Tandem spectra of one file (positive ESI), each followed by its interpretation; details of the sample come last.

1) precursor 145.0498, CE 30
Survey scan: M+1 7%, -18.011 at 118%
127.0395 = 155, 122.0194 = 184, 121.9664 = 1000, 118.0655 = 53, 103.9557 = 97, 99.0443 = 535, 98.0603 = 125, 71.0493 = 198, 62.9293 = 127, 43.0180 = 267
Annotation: Composition C6H9O4+; not identified further. Much of the strong signal is not assigned to this ion. It comes off at 2.8 min.

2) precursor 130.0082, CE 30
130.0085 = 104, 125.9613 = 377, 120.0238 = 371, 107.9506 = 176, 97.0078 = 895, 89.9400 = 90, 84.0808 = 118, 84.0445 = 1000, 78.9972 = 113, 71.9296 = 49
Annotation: Probably not a sample metabolite as such: aluminium adduct ion, AlC3H5NO3+. The spectrum may be mixed. It comes off at 2.8 min.

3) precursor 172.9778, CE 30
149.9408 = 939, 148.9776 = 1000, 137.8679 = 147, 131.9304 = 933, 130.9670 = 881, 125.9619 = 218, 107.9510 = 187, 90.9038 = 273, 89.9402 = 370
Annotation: Likely inorganic or metal-containing ion. The spectrum may be mixed. It comes off at 2.8 min.

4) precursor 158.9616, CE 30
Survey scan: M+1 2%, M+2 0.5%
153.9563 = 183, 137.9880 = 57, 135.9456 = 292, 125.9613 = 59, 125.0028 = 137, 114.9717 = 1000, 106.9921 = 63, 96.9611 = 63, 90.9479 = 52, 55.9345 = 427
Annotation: Likely inorganic or metal-containing ion. It comes off at 2.8 min.

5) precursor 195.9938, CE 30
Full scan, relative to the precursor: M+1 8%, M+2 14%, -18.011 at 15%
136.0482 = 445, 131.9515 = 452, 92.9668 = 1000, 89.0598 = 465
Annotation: Likely inorganic or metal-containing ion. A better scan would help confirm this. It comes off at 2.8 min.

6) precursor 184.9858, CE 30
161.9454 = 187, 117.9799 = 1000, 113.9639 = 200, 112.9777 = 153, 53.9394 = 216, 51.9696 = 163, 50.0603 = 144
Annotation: Likely inorganic or metal-containing ion. The spectrum may be mixed. It comes off at 2.8 min.

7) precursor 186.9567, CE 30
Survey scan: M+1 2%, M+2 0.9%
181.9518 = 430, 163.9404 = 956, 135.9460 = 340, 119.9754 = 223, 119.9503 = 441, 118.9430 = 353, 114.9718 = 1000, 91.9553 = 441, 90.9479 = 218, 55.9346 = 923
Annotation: Likely inorganic or metal-containing ion. It comes off at 2.8 min.

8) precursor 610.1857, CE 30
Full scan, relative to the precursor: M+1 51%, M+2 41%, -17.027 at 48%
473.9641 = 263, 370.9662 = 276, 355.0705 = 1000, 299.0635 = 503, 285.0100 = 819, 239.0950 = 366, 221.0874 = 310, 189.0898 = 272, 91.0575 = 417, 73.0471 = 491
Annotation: Likely siloxane background ion. It comes off at 2.8 min.

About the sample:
Instrument: Thermo Orbitrap Exploris 120
This injection: strain: isolate DR1; method: positive ion mode; treatment: thermophilic isolate inoculated, 55 C for 48 hours; group: thermophile; material: sterilized milk culture; chromatography: Reversed phase; ACQUITY UPLC HSS T3 (150 x 2.1mm,1.8um)
Project: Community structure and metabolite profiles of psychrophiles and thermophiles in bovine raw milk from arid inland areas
